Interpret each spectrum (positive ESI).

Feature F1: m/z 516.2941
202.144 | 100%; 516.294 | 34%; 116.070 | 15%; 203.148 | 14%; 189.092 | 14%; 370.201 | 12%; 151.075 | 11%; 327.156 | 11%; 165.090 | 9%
Likely COc1ccc(CC2c3cc(OC)c(OC)cc3CC[N+]2(C)CCC(=O)OCCCCCO)cc1OC (C29H42NO7, [M]+). Class: Isoquinolines and derivatives. Elutes at 3.8 min.
Structure candidates for C29H42NO7 [M]+, most likely first: COc1ccc(CC2c3cc(OC)c(OC)cc3CC[N+]2(C)CCC(=O)OCCCCCO)cc1OC 0.74; something else 0.26
Assigned peaks: 116.070 = C5H10NO2+; 151.075 = C9H11O2+; 165.090 = C10H13O2+; 189.092 = C12H13O2+; 202.144 = C10H20NO3+; 370.201 = C22H28NO4+; 516.294 = C29H42NO7+ (precursor)

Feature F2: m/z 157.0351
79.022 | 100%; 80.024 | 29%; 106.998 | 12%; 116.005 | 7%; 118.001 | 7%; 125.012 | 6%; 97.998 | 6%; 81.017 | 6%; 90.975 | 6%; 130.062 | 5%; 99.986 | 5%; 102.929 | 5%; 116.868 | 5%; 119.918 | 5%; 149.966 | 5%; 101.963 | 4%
Best ion formula, uncertain: C4H13O2S2+. This spectrum alone may not be enough to confirm it. Elutes at 4.1 min.
Assigned peaks: 79.022 = C2H7OS+ (C2H6OS lost); 106.998 = C3H7S2+ (CH6O2 lost)

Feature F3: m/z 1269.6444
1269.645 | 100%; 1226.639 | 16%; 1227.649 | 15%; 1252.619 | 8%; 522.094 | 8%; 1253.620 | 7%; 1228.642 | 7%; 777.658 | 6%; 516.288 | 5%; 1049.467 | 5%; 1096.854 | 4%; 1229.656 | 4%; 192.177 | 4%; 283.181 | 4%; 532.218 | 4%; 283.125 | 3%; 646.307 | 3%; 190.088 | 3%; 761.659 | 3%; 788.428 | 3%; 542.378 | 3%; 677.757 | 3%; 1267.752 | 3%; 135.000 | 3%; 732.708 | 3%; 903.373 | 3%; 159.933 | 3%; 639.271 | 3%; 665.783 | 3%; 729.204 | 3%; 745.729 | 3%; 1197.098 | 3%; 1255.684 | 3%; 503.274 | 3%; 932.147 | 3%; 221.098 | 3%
Mass differences fit NH3 to 1252.619, HNCO to 1226.639. Elutes at 3.9 min.

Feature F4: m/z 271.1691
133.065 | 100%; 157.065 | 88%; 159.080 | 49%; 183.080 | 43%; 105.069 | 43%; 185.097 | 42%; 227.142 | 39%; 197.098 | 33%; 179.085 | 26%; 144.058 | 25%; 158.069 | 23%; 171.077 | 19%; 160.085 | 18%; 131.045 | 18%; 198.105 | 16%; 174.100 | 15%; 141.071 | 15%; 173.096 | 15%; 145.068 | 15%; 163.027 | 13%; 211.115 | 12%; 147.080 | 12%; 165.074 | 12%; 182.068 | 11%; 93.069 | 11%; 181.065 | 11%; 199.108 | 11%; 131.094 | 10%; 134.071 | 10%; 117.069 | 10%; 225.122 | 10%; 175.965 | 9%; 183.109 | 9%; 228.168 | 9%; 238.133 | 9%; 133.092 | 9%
Tentatively Estrone, CC12CCC3c4ccc(O)cc4CCC3C1CCC2=O or a related isomer (C18H22O2, [M+H]+). Class: Steroids and steroid derivatives. Elutes at 4.0 min.
Assigned peaks: 93.069 = C7H9+; 105.069 = C8H9+; 117.069 = C9H9+; 133.065 = C9H9O+; 141.071 = C11H9+; 147.080 = C10H11O+; 157.065 = C11H9O+; 159.080 = C11H11O+; 173.096 = C12H13O+ (C6H10O lost); 183.080 = C13H11O+ (C5H12O lost); 185.097 = C13H13O+ (C5H10O lost); 227.142 = C16H19O+ (C2H4O lost)

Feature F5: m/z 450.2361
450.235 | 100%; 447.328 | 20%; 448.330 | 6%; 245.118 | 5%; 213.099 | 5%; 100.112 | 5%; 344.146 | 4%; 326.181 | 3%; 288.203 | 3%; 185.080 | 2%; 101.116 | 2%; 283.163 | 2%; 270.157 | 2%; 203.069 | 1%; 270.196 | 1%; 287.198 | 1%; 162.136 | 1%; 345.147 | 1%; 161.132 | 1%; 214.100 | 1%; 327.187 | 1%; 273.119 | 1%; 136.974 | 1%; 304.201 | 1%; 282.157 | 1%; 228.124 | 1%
Best ion formula, uncertain: C24H33N3NaO4+. This ion alone may not settle the call. Elutes at 4.0 min.

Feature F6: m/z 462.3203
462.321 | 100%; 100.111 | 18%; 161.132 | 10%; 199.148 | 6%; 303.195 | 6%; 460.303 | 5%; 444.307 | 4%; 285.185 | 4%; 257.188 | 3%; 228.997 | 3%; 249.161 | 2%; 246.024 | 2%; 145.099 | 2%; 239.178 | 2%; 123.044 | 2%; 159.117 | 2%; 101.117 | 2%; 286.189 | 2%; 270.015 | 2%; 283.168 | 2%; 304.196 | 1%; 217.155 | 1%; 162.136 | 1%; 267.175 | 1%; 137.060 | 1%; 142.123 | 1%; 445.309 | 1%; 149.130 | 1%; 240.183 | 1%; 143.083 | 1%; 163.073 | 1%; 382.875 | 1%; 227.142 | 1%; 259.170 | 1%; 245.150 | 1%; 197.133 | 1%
Best ion formula, uncertain: C27H44NO5+. Elutes at 3.7 min.
Assigned peaks: 100.111 = C6H14N+; 123.044 = C7H7O2+; 137.060 = C8H9O2+; 142.123 = C8H16NO+; 159.117 = C12H15+; 161.132 = C12H17+; 197.133 = C15H17+; 199.148 = C15H19+; 227.142 = C16H19O+; 239.178 = C18H23+; 259.170 = C17H23O2+; 285.185 = C19H25O2+; 303.195 = C19H27O3+; 444.307 = C27H42NO4+ (H2O lost); 462.321 = C27H44NO5+ (precursor)

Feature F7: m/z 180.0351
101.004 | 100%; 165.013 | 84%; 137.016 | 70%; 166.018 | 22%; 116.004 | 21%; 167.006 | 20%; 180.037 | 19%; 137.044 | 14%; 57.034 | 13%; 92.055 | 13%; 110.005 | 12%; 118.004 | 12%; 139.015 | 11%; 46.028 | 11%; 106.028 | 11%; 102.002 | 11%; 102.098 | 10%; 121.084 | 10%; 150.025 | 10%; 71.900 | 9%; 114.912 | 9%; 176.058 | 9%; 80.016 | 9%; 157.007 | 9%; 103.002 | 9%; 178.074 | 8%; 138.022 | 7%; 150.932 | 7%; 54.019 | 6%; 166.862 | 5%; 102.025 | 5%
Low-mass fragments fit 103.002 C3H3O4+. Elutes at 3.8 min.

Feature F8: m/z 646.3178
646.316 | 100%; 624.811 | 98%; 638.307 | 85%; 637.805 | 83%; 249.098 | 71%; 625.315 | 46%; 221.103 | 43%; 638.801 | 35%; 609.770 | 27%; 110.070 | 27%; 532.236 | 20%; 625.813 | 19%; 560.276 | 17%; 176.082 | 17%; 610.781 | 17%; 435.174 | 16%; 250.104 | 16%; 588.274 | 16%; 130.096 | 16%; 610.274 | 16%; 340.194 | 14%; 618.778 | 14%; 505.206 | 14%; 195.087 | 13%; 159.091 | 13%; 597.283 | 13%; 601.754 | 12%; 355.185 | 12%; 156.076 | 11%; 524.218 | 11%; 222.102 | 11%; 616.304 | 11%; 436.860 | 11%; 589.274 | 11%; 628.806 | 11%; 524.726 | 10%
Mass differences fit CH2O to 616.304. Elutes at 3.9 min.

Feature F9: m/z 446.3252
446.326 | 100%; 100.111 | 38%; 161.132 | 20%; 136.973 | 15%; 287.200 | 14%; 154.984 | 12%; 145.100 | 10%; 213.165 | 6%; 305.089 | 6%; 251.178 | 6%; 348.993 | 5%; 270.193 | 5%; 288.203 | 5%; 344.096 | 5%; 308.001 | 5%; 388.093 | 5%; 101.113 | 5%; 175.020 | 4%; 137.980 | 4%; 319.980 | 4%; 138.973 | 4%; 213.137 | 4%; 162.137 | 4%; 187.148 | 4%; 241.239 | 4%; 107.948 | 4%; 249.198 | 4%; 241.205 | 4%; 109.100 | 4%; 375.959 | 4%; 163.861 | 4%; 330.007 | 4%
Best ion formula, uncertain: C27H44NO4+. Elutes at 3.8 min.

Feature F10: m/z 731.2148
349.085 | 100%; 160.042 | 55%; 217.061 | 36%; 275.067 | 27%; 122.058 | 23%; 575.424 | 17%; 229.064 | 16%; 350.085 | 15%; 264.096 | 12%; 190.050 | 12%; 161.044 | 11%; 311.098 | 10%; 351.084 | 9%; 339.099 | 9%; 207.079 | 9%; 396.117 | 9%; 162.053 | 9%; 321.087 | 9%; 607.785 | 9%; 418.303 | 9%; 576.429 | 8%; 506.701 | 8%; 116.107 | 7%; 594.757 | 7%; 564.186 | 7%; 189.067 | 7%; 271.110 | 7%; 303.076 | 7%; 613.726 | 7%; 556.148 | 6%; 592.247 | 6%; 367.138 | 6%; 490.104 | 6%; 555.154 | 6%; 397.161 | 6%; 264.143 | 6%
Tentatively CC1(C)SC(C(NC(=O)C(N)c2ccc(O)cc2)C(=O)NC(C(=O)NC2C(=O)N3C2SC(C)(C)C3C(=O)O)c2ccc(O)cc2)NC1C(=O)O or a related isomer (C32H38N6O10S2, [M+H]+). Elutes at 3.9 min.
Structure candidates for C32H38N6O10S2 [M+H]+, most likely first: CC1(C)SC(C(NC(=O)C(N)c2ccc(O)cc2)C(=O)NC(C(=O)NC2C(=O)N3C2SC(C)(C)C3C(=O)O)c2ccc(O)cc2)NC1C(=O)O 0.61; something else 0.39
Assigned peaks: 116.107 = C6H14NO+; 160.042 = C6H10NO2S+; 189.067 = C10H9N2O2+; 190.050 = C10H8NO3+

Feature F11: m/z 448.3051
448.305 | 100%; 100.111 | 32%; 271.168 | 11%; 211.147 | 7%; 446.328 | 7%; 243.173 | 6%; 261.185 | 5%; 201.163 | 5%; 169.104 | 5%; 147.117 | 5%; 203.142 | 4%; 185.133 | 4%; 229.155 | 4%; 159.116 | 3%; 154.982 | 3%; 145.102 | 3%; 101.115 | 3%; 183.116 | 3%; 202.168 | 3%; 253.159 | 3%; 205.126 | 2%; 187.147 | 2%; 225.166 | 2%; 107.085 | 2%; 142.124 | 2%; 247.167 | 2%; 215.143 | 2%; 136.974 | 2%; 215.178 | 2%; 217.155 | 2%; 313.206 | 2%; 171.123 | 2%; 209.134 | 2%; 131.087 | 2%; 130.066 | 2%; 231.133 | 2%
Best ion formula, uncertain: C26H42NO5+. Elutes at 3.9 min.
Assigned peaks: 100.111 = C6H14N+; 107.085 = C8H11+; 130.066 = C9H8N+; 131.087 = C10H11+; 142.124 = C8H16NO+; 145.102 = C11H13+; 147.117 = C11H15+; 159.116 = C12H15+; 183.116 = C14H15+; 185.133 = C14H17+; 187.147 = C14H19+; 201.163 = C15H21+; 203.142 = C14H19O+; 211.147 = C16H19+; 215.143 = C15H19O+; 215.178 = C16H23+; 243.173 = C17H23O+; 261.185 = C17H25O2+; 271.168 = C18H23O2+; 448.305 = C26H42NO5+ (precursor)

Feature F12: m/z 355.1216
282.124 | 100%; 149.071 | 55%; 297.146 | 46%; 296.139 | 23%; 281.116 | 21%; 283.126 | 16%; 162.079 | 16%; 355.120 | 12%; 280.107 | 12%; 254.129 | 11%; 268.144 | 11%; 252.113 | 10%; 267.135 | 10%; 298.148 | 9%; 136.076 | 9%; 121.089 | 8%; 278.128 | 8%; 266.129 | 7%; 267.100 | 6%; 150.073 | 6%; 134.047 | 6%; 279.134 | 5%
Likely metal adduct ion. Elutes at 3.8 min.

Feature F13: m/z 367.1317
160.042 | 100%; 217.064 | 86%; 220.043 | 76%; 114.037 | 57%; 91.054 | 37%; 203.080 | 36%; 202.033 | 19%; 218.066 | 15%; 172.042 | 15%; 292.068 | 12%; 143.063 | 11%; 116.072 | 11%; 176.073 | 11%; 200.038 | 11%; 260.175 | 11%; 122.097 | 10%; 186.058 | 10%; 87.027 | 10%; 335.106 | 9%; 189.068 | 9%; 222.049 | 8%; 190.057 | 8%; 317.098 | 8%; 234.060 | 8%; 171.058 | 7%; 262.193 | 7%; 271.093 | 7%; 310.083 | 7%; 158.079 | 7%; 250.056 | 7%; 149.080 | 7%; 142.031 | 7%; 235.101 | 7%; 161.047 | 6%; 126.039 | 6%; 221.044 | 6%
Ion C17H23N2O5S+, likely [M+H]+ of C17H22N2O5S; structure open. Elutes at 4.2 min.
Structure candidates for C17H22N2O5S [M+H]+, most likely first: COC(=O)C(NC(=O)Cc1ccccc1)C1NC(C(=O)O)C(C)(C)S1 0.47; something else 0.53
Assigned peaks: 87.027 = C4H7S+; 91.054 = C7H7+; 114.037 = C5H8NS+; 116.072 = C5H10NO2+; 122.097 = C8H12N+; 126.039 = C2H8NO5+; 142.031 = C6H8NOS+; 143.063 = C6H11N2S+; 149.080 = C6H13O4+; 160.042 = C6H10NO2S+; 171.058 = C7H11N2OS+; 172.042 = C7H10NO2S+; 176.073 = C7H14NO2S+; 186.058 = C8H12NO2S+; 189.068 = C7H13N2O2S+; 200.038 = C8H10NO3S+; 202.033 = C11H8NOS+; 203.080 = C11H11N2O2+; 220.043 = C11H10NO2S+; 234.060 = C12H12NO2S+; 235.101 = C10H19O4S+; 317.098 = C16H17N2O3S+ (CH6O2 lost); 335.106 = C16H19N2O4S+ (CH4O lost)

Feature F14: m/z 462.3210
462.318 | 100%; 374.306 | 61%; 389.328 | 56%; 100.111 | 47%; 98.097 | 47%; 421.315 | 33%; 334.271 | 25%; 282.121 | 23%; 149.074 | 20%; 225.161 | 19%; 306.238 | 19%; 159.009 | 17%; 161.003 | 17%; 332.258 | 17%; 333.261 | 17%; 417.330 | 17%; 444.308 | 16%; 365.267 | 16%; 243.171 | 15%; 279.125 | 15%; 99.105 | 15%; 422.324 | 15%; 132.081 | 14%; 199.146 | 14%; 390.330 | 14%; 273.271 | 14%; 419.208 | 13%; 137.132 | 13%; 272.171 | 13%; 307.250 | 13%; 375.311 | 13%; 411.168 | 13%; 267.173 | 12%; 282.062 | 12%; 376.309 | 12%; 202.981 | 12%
Best ion formula, uncertain: C27H44NO5+. This ion alone may not settle the call. Elutes at 4.2 min.
Assigned peaks: 98.097 = C6H12N+; 100.111 = C6H14N+; 132.081 = C9H10N+; 137.132 = C10H17+; 199.146 = C15H19+; 332.258 = C21H34NO2+; 333.261 = C18H37O5+; 365.267 = C22H37O4+ (C5H7NO lost); 374.306 = C24H40NO2+ (C3H4O3 lost); 444.308 = C27H42NO4+ (H2O lost); 462.318 = C27H44NO5+ (precursor)

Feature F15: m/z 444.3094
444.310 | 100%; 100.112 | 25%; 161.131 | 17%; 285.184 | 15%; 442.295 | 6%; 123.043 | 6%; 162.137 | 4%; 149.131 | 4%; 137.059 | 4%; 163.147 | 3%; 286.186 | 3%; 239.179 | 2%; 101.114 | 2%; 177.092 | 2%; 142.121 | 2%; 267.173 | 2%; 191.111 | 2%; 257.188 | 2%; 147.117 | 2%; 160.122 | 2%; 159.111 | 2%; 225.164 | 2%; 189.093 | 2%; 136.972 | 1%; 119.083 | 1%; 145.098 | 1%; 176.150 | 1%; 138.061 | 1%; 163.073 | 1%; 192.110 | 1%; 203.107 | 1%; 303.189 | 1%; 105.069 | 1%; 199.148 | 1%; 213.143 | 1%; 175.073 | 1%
Best ion formula, uncertain: C27H42NO4+. Elutes at 4.1 min.
Assigned peaks: 100.112 = C6H14N+; 105.069 = C8H9+; 123.043 = C7H7O2+; 137.059 = C8H9O2+; 142.121 = C8H16NO+; 147.117 = C11H15+; 149.131 = C11H17+; 161.131 = C12H17+; 163.147 = C12H19+; 177.092 = C11H13O2+; 189.093 = C12H13O2+; 199.148 = C15H19+; 203.107 = C13H15O2+; 225.164 = C17H21+; 239.179 = C18H23+; 257.188 = C18H25O+; 267.173 = C19H23O+; 285.184 = C19H25O2+; 444.310 = C27H42NO4+ (precursor)

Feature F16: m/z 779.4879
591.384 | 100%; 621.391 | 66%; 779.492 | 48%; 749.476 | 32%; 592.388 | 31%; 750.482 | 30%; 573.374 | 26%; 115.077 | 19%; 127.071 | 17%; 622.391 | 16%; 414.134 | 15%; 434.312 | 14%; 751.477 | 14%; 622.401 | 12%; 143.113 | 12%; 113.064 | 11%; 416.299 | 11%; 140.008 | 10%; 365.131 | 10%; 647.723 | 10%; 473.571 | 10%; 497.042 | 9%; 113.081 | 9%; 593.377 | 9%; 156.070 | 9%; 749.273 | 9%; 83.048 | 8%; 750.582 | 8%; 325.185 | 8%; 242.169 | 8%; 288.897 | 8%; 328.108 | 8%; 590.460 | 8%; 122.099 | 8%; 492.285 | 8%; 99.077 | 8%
Mass differences fit CH2O to 749.476. Low-mass fragments fit 115.077 C6H11O2+. Elutes at 4.2 min.

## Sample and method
Instrument: maXis
Method: maXis, positive mode
Material: 137 standards mixture
Dose: 5uM
Run type: standard
Dataset: 137 Standards maXis No Background Positive
